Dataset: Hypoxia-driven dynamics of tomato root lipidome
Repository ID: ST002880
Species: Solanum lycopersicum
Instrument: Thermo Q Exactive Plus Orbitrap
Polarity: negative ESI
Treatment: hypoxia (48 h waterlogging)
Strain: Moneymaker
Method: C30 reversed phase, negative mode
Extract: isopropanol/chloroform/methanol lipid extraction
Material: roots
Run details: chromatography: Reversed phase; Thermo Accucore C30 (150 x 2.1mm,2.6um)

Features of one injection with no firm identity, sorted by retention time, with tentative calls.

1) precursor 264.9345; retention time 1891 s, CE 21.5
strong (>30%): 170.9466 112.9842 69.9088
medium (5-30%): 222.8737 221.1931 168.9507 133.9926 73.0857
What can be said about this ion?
Likely inorganic or metal-containing ion.

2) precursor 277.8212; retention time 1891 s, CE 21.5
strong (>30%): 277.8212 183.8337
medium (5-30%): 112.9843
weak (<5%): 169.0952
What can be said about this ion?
Likely inorganic or metal-containing ion. A better scan would help confirm this.

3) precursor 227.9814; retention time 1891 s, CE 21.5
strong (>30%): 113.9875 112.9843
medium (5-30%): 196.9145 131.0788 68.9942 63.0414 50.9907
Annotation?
Likely inorganic or metal-containing ion.
